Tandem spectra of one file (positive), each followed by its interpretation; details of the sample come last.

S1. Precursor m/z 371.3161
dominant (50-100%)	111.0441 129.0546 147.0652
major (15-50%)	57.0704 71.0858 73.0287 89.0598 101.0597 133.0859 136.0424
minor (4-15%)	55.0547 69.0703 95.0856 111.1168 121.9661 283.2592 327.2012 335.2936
Likely Di(2-ethylhexyl) adipate, CCCCC(CC)COC(=O)CCCCC(=O)OCC(CC)CCCC (C22H42O4, [M+H]+). Likely class: Fatty Acyls. Observed at 5.6 min.
Possible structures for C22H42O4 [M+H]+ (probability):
  Di(2-ethylhexyl) adipate, CCCCC(CC)COC(=O)CCCCC(=O)OCC(CC)CCCC 0.84
  none of these 0.16
Assigned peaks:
  m/z 55.0547 C4H7+
  m/z 57.0704 C4H9+ (*CCCC)
  m/z 69.0703 C5H9+
  m/z 71.0858 C5H11+
  m/z 73.0287 C3H5O2+
  m/z 95.0856 C7H11+
  m/z 101.0597 C5H9O2+
  m/z 111.0441 C6H7O2+
  m/z 111.1168 C8H15+
  m/z 129.0546 C6H9O3+
  m/z 147.0652 C6H11O4+
  m/z 335.2936 C22H39O2+ loss of 2 H2O

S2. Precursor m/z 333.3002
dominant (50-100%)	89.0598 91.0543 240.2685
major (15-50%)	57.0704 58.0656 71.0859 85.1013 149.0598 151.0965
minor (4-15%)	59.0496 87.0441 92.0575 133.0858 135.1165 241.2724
Tentatively 2-[2-(2-tridecoxyethoxy)ethoxy]ethanol, CCCCCCCCCCCCCOCCOCCOCCO or a related isomer (C19H40O4, [M+H]+). Likely class: Organooxygen compounds. Observed at 5.6 min.
Possible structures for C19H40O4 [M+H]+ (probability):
  2-[2-(2-tridecoxyethoxy)ethoxy]ethanol, CCCCCCCCCCCCCOCCOCCOCCO 0.54
  2-[2-[2-(11-methyldodecoxy)ethoxy]ethoxy]ethanol, CC(C)CCCCCCCCCCOCCOCCOCCO 0.06
  none of these 0.40
Assigned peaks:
  m/z 57.0704 C4H9+
  m/z 59.0496 C3H7O+
  m/z 71.0859 C5H11+
  m/z 85.1013 C6H13+
  m/z 87.0441 C4H7O2+
  m/z 91.0543 C7H7+
  m/z 135.1165 C10H15+ loss of C9H26O4
  m/z 151.0965 C6H15O4+ loss of C13H26

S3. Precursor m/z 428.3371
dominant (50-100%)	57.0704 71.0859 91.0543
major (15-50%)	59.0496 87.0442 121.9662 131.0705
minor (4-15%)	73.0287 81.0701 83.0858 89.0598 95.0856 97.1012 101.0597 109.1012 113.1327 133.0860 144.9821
C24H46NO5+; most likely C24H42O5 as [M+NH4]+. No structure assigned. Observed at 5.6 min.
Assigned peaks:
  m/z 57.0704 C4H9+
  m/z 59.0496 C3H7O+
  m/z 71.0859 C5H11+
  m/z 73.0287 C3H5O2+
  m/z 81.0701 C6H9+
  m/z 83.0858 C6H11+
  m/z 87.0442 C4H7O2+
  m/z 91.0543 C7H7+
  m/z 95.0856 C7H11+
  m/z 97.1012 C7H13+
  m/z 101.0597 C5H9O2+
  m/z 109.1012 C8H13+
  m/z 113.1327 C8H17+
  m/z 131.0705 C6H11O3+

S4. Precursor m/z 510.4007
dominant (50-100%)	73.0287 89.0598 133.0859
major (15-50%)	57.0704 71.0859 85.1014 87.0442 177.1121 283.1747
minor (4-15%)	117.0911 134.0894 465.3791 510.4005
Tentative composition C26H56NO8+. Observed at 5.6 min.
Assigned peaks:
  m/z 57.0704 C4H9+
  m/z 71.0859 C5H11+
  m/z 73.0287 C3H5O2+
  m/z 85.1014 C6H13+
  m/z 87.0442 C4H7O2+
  m/z 89.0598 C4H9O2+
  m/z 117.0911 C6H13O2+
  m/z 133.0859 C6H13O3+
  m/z 177.1121 C8H17O4+
  m/z 283.1747 C12H27O7+
  m/z 465.3791 C25H53O7+ loss of CH3NO
  m/z 510.4005 C26H56NO8+ (precursor)

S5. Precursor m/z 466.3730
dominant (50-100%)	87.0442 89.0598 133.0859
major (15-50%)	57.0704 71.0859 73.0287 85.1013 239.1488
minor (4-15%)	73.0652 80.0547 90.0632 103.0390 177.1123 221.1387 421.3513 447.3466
C24H52NO7+; most likely C24H48O7 as [M+NH4]+. No structure assigned. Likely class: Carboxylic acids and derivatives. This scan alone may not settle the call. Observed at 5.6 min.
Possible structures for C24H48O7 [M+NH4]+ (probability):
  CCCCCCCCCCCCCC(=O)OCCOCCOCCOCCOCCO 0.06
  CCCCCCCCCCCCCOCCOCCOCCOCCOCCOC=O (in silico) 0.05
  CCCCCCCCCCCCOCCOCCOCCOCCOCCOC(C)=O 0.03
  none of these 0.86
Assigned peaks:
  m/z 57.0704 C4H9+
  m/z 71.0859 C5H11+
  m/z 73.0287 C3H5O2+
  m/z 73.0652 C4H9O+
  m/z 85.1013 C6H13+
  m/z 87.0442 C4H7O2+
  m/z 103.0390 C4H7O3+
  m/z 239.1488 C10H23O6+
  m/z 421.3513 C23H49O6+ loss of CH3NO

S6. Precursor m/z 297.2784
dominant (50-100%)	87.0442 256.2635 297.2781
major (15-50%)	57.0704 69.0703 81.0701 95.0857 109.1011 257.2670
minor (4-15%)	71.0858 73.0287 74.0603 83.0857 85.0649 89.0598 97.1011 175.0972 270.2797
C19H37O2+; most likely C19H36O2 as [M+H]+. No structure assigned. Observed at 5.6 min.
Assigned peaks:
  m/z 57.0704 C4H9+
  m/z 69.0703 C5H9+
  m/z 71.0858 C5H11+
  m/z 73.0287 C3H5O2+
  m/z 81.0701 C6H9+
  m/z 83.0857 C6H11+
  m/z 85.0649 C5H9O+
  m/z 87.0442 C4H7O2+
  m/z 95.0857 C7H11+
  m/z 97.1011 C7H13+
  m/z 109.1011 C8H13+ loss of C11H24O2
  m/z 297.2781 C19H37O2+ (precursor)

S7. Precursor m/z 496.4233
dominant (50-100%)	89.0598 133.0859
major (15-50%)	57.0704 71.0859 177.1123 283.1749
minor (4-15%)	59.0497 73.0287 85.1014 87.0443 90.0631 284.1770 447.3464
Tentatively 3,6,9,12,15,18-Hexaoxadotriacontan-1-ol, CCCCCCCCCCCCCCOCCOCCOCCOCCOCCOCCO or a related isomer (C26H54O7, [M+NH4]+). Observed at 5.7 min.
Possible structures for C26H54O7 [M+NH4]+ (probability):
  3,6,9,12,15,18-Hexaoxadotriacontan-1-ol, CCCCCCCCCCCCCCOCCOCCOCCOCCOCCOCCO 0.57
  none of these 0.43
Assigned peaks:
  m/z 57.0704 C4H9+
  m/z 59.0497 C3H7O+
  m/z 71.0859 C5H11+
  m/z 73.0287 C3H5O2+
  m/z 85.1014 C6H13+
  m/z 87.0443 C4H7O2+
  m/z 283.1749 C12H27O7+

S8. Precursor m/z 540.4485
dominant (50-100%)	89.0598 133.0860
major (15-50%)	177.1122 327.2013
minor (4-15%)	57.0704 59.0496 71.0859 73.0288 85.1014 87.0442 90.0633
Tentatively CCCCCCCCCCCCCCOCCOCCOCCOCCOCCOCCOCCO or a related isomer (C28H58O8, [M+NH4]+). Likely class: Organooxygen compounds. Observed at 5.7 min.
Possible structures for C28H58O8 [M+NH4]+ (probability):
  CCCCCCCCCCCCCCOCCOCCOCCOCCOCCOCCOCCO 0.58
  none of these 0.42
Assigned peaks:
  m/z 57.0704 C4H9+
  m/z 59.0496 C3H7O+
  m/z 71.0859 C5H11+
  m/z 73.0288 C3H5O2+
  m/z 85.1014 C6H13+
  m/z 87.0442 C4H7O2+
  m/z 327.2013 C14H31O8+

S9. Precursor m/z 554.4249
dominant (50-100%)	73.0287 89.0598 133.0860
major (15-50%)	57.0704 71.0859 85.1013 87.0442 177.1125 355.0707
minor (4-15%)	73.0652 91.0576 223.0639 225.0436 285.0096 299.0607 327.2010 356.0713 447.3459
C28H60NO9+; most likely C28H56O9 as [M+NH4]+. No structure assigned. This scan alone may not settle the call. Observed at 5.7 min.
Possible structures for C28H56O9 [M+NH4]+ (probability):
  CCCCCCCCCCCCCC(=O)OCCOCCOCCOCCOCCOCCOCCO 0.23
  none of these 0.77
Assigned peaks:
  m/z 57.0704 C4H9+
  m/z 71.0859 C5H11+
  m/z 73.0287 C3H5O2+
  m/z 73.0652 C4H9O+
  m/z 85.1013 C6H13+
  m/z 87.0442 C4H7O2+
  m/z 89.0598 C4H9O2+
  m/z 133.0860 C6H13O3+
  m/z 177.1125 C8H17O4+
  m/z 327.2010 C14H31O8+

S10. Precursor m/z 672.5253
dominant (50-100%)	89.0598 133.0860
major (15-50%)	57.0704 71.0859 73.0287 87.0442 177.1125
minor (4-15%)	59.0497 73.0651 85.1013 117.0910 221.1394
Tentatively CCCCCCCCCCCCCCOCCOCCOCCOCCOCCOCCOCCOCCOCCOCCO or a related isomer (C34H70O11, [M+NH4]+). Observed at 5.7 min.
Possible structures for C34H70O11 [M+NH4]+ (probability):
  CCCCCCCCCCCCCCOCCOCCOCCOCCOCCOCCOCCOCCOCCOCCO 0.58
  none of these 0.42
Assigned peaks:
  m/z 57.0704 C4H9+
  m/z 59.0497 C3H7O+
  m/z 71.0859 C5H11+
  m/z 73.0287 C3H5O2+
  m/z 73.0651 C4H9O+
  m/z 85.1013 C6H13+
  m/z 87.0442 C4H7O2+
  m/z 89.0598 C4H9O2+
  m/z 117.0910 C6H13O2+
  m/z 133.0860 C6H13O3+
  m/z 177.1125 C8H17O4+
  m/z 221.1394 C10H21O5+

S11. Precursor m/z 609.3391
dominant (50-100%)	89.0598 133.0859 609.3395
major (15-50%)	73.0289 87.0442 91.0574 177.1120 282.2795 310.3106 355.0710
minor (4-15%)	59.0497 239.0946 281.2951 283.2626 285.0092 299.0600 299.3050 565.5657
Likely Cc1cc(CCC(=O)OCCOCCOCCOC(=O)CCc2cc(C)c(O)c(C(C)(C)C)c2)cc(C(C)(C)C)c1O (C34H50O8, [M+Na]+). This ion alone may not settle the call. Observed at 5.7 min.
Assigned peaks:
  m/z 59.0497 C3H7O+
  m/z 73.0289 C3H5O2+
  m/z 87.0442 C4H7O2+
  m/z 283.2626 C18H35O2+
  m/z 609.3395 C34H50NaO8+ (precursor)

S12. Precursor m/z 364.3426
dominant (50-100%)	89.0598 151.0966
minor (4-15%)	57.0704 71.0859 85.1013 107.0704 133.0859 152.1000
Tentatively 2-[2-(2-tetradecoxyethoxy)ethoxy]ethanol, CCCCCCCCCCCCCCOCCOCCOCCO or a related isomer (C20H42O4, [M+NH4]+). Likely class: Organooxygen compounds. Observed at 5.7 min.
Possible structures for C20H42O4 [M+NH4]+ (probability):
  2-[2-(2-tetradecoxyethoxy)ethoxy]ethanol, CCCCCCCCCCCCCCOCCOCCOCCO 0.59
  none of these 0.41
Assigned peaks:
  m/z 57.0704 C4H9+
  m/z 71.0859 C5H11+
  m/z 85.1013 C6H13+
  m/z 107.0704 C4H11O3+
  m/z 151.0966 C6H15O4+

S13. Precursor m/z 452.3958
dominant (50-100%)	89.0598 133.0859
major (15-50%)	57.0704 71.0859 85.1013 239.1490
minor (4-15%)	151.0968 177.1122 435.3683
Tentatively CCCCCCCCCCCCCCOCCOCCOCCOCCOCCO or a related isomer (C24H50O6, [M+NH4]+). Likely class: Organooxygen compounds. Observed at 5.7 min.
Possible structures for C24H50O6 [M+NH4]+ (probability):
  CCCCCCCCCCCCCCOCCOCCOCCOCCOCCO 0.55
  none of these 0.45
Assigned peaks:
  m/z 57.0704 C4H9+
  m/z 71.0859 C5H11+
  m/z 85.1013 C6H13+
  m/z 151.0968 C6H15O4+
  m/z 239.1490 C10H23O6+
  m/z 435.3683 C24H51O6+ loss of NH3

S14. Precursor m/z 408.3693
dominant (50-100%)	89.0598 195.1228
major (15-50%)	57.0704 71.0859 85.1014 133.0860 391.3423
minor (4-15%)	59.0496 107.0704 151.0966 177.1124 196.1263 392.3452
Tentatively 2-[2-[2-(2-tetradecoxyethoxy)ethoxy]ethoxy]ethanol, CCCCCCCCCCCCCCOCCOCCOCCOCCO or a related isomer (C22H46O5, [M+NH4]+). Observed at 5.7 min.
Possible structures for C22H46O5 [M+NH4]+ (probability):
  2-[2-[2-(2-tetradecoxyethoxy)ethoxy]ethoxy]ethanol, CCCCCCCCCCCCCCOCCOCCOCCOCCO 0.69
  none of these 0.31
Assigned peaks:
  m/z 57.0704 C4H9+
  m/z 59.0496 C3H7O+
  m/z 71.0859 C5H11+
  m/z 85.1014 C6H13+
  m/z 107.0704 C4H11O3+
  m/z 151.0966 C6H15O4+
  m/z 195.1228 C8H19O5+
  m/z 391.3423 C22H47O5+ loss of NH3

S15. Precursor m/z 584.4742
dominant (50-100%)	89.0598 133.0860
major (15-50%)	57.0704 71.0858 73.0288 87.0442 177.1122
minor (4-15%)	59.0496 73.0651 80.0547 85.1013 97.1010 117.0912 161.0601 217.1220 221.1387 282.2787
Tentatively CCCCCCCCCCCCCCOCCOCCOCCOCCOCCOCCOCCOCCO or a related isomer (C30H62O9, [M+NH4]+). Likely class: Organooxygen compounds. Observed at 5.7 min.
Possible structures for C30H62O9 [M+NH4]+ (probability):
  CCCCCCCCCCCCCCOCCOCCOCCOCCOCCOCCOCCOCCO 0.58
  none of these 0.42
Assigned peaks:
  m/z 57.0704 C4H9+
  m/z 59.0496 C3H7O+
  m/z 71.0858 C5H11+
  m/z 73.0288 C3H5O2+
  m/z 73.0651 C4H9O+
  m/z 85.1013 C6H13+
  m/z 87.0442 C4H7O2+
  m/z 89.0598 C4H9O2+
  m/z 97.1010 C7H13+
  m/z 117.0912 C6H13O2+
  m/z 133.0860 C6H13O3+
  m/z 161.0601 C10H9O2+
  m/z 177.1122 C8H17O4+
  m/z 217.1220 C14H17O2+
  m/z 221.1387 C10H21O5+
  m/z 282.2787 C18H36NO+

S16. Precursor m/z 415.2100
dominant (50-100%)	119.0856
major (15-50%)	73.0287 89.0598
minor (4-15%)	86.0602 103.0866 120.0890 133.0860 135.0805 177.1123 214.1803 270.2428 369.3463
C24H31O6+; most likely C24H30O6 as [M+H]+. No structure assigned. Observed at 5.7 min.
Assigned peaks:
  m/z 73.0287 C3H5O2+
  m/z 119.0856 C9H11+
  m/z 135.0805 C9H11O+

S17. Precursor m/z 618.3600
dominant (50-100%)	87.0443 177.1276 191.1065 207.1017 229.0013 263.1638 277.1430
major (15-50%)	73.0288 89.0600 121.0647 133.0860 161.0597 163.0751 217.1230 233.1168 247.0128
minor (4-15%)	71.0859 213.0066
Low-mass fragments fit 89.0600 C4H9O2+, 87.0443 C4H7O2+, 73.0288 C3H5O2+, 71.0859 C5H11+. Candidate ion formulas, none certain: C27H57NO12P+ (98% of fragment height). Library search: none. Observed at 5.7 min.

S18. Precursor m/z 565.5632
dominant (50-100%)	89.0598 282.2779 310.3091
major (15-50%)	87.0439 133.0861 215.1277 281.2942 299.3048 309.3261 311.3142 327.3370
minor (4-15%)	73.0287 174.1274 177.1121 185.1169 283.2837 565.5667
Tentatively N-[2-(hexadecanoylamino)ethyl]octadecanamide, CCCCCCCCCCCCCCCCCC(=O)NCCNC(=O)CCCCCCCCCCCCCCC or a related isomer (C36H72N2O2, [M+H]+). Observed at 5.7 min.
Possible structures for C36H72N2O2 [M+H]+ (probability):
  N-[2-(hexadecanoylamino)ethyl]octadecanamide, CCCCCCCCCCCCCCCCCC(=O)NCCNC(=O)CCCCCCCCCCCCCCC 0.70
  none of these 0.30
Assigned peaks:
  m/z 73.0287 C3H5O2+
  m/z 87.0439 C4H7O2+
  m/z 174.1274 C12H16N+
  m/z 281.2942 C18H37N2+
  m/z 282.2779 C18H36NO+
  m/z 299.3048 C18H39N2O+
  m/z 309.3261 C20H41N2+
  m/z 310.3091 C20H40NO+
  m/z 327.3370 C20H43N2O+
  m/z 565.5667 C36H73N2O2+ (precursor)

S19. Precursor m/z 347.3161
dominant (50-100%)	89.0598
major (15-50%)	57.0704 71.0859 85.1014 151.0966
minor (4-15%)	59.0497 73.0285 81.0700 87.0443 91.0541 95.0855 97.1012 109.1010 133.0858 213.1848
Tentative composition C20H43O4+. Observed at 5.7 min.
Possible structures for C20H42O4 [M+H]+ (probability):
  2-[2-(2-tetradecoxyethoxy)ethoxy]ethanol, CCCCCCCCCCCCCCOCCOCCOCCO 0.43
  none of these 0.57
Assigned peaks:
  m/z 57.0704 C4H9+
  m/z 59.0497 C3H7O+
  m/z 71.0859 C5H11+
  m/z 73.0285 C3H5O2+
  m/z 81.0700 C6H9+
  m/z 85.1014 C6H13+
  m/z 87.0443 C4H7O2+
  m/z 91.0541 C7H7+
  m/z 95.0855 C7H11+
  m/z 97.1012 C7H13+
  m/z 109.1010 C8H13+
  m/z 151.0966 C6H15O4+ loss of C14H28

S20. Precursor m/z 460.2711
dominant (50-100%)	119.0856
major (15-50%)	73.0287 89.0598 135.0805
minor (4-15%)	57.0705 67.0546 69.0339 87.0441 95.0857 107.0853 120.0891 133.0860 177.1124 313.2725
Tentative composition C27H34N5O2+. This scan alone may not settle the call. Observed at 5.7 min.
Assigned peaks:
  m/z 57.0705 C4H9+
  m/z 67.0546 C5H7+
  m/z 69.0339 C4H5O+
  m/z 73.0287 C3H5O2+
  m/z 87.0441 C4H7O2+
  m/z 95.0857 C7H11+
  m/z 107.0853 C8H11+
  m/z 119.0856 C9H11+
  m/z 135.0805 C9H11O+

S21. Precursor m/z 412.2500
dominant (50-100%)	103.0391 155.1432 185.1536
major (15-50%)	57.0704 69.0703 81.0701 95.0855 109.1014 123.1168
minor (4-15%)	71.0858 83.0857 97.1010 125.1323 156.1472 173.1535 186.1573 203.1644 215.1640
C18H38NO9+; most likely C18H34O9 as [M+NH4]+. No structure assigned. This scan alone may not settle the call. Observed at 5.7 min.
Assigned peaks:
  m/z 57.0704 C4H9+
  m/z 69.0703 C5H9+
  m/z 71.0858 C5H11+
  m/z 81.0701 C6H9+
  m/z 83.0857 C6H11+
  m/z 95.0855 C7H11+
  m/z 97.1010 C7H13+
  m/z 103.0391 C4H7O3+
  m/z 109.1014 C8H13+
  m/z 123.1168 C9H15+
  m/z 125.1323 C9H17+
  m/z 155.1432 C10H19O+
  m/z 173.1535 C10H21O2+
  m/z 185.1536 C11H21O2+
  m/z 203.1644 C11H23O3+
  m/z 215.1640 C12H23O3+ loss of C6H15NO6

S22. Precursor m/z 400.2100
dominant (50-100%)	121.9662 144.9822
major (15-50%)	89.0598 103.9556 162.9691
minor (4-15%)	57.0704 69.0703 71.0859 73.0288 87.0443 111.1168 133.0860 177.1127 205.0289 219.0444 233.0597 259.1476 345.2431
Low-mass fragments fit 111.1168 C8H15+, 89.0598 C4H9O2+, 87.0443 C4H7O2+, 73.0288 C3H5O2+, 71.0859 C5H11+, 69.0703 C5H9+, 57.0704 C4H9+. No confident formula. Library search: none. Observed at 5.8 min.

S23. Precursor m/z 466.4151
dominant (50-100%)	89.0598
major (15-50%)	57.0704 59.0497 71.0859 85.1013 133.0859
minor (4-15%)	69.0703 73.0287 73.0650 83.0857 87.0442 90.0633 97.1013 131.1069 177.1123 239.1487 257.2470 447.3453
C25H56NO6+; most likely C25H52O6 as [M+NH4]+. No structure assigned. Observed at 5.8 min.
Possible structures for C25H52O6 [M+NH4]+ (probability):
  CCCCCCCCCCCCCCCOCCOCCOCCOCCOCCO 0.43
  none of these 0.57
Assigned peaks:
  m/z 57.0704 C4H9+
  m/z 59.0497 C3H7O+
  m/z 69.0703 C5H9+
  m/z 71.0859 C5H11+
  m/z 73.0287 C3H5O2+
  m/z 73.0650 C4H9O+
  m/z 83.0857 C6H11+
  m/z 85.1013 C6H13+
  m/z 87.0442 C4H7O2+
  m/z 97.1013 C7H13+
  m/z 131.1069 C7H15O2+
  m/z 239.1487 C10H23O6+

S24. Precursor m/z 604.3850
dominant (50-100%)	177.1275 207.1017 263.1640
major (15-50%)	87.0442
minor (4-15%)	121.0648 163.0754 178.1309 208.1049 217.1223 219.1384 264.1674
Likely Cc1cc(CCC(=O)OCCOCCOCCOC(=O)CCc2cc(C)c(O)c(C(C)(C)C)c2)cc(C(C)(C)C)c1O (C34H50O8, [M+NH4]+). Likely class: Benzene and substituted derivatives. Observed at 5.8 min.
Possible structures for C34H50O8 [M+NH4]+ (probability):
  Cc1cc(CCC(=O)OCCOCCOCCOC(=O)CCc2cc(C)c(O)c(C(C)(C)C)c2)cc(C(C)(C)C)c1O 0.85
  none of these 0.15
Assigned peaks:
  m/z 87.0442 C4H7O2+
  m/z 121.0648 C8H9O+
  m/z 163.0754 C10H11O2+
  m/z 177.1275 C12H17O+ (*Cc1cc(C)c(O)c(C(C)(C)C)c1)
  m/z 207.1017 C12H15O3+
  m/z 217.1223 C14H17O2+
  m/z 219.1384 C14H19O2+ (*C(=O)CCc1cc(C)c(O)c(C(C)(C)C)c1)
  m/z 263.1640 C16H23O3+ (*CCOC(=O)CCc1cc(C)c(O)c(C(C)(C)C)c1)

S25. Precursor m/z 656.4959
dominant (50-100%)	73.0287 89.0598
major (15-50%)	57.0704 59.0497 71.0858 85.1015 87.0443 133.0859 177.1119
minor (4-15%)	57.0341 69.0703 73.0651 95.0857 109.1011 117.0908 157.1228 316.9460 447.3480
C33H70NO11+; most likely C33H66O11 as [M+NH4]+. No structure assigned. Observed at 5.8 min.
Possible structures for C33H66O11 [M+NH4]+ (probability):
  CCCCCCCCCCCCCOCCOCCOCCOCCOCCOCCOCCOCCOCCC(=O)OC 0.05
  CCCCCCCCCCCCCOCCOCCOCCOCCOCCOCCOCCOCCOCCOC(C)=O 0.05
  CCCCCCCCCCOCCOCCOCCOCCOCCOCCOCCOCCOCCC(=O)OC(C)(C)C 0.03
  none of these 0.87
Assigned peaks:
  m/z 57.0341 C3H5O+
  m/z 57.0704 C4H9+
  m/z 59.0497 C3H7O+
  m/z 69.0703 C5H9+
  m/z 71.0858 C5H11+
  m/z 73.0287 C3H5O2+
  m/z 73.0651 C4H9O+
  m/z 85.1015 C6H13+
  m/z 87.0443 C4H7O2+
  m/z 89.0598 C4H9O2+
  m/z 95.0857 C7H11+
  m/z 109.1011 C8H13+
  m/z 117.0908 C6H13O2+
  m/z 133.0859 C6H13O3+
  m/z 157.1228 C9H17O2+
  m/z 177.1119 C8H17O4+

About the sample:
Instrument: Q Exactive
Study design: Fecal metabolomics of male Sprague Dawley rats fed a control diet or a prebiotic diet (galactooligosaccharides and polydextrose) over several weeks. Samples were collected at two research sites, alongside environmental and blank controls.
Run type: standard
Material: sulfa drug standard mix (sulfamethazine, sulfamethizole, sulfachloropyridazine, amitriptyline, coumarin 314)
Project: ONR RatStudy
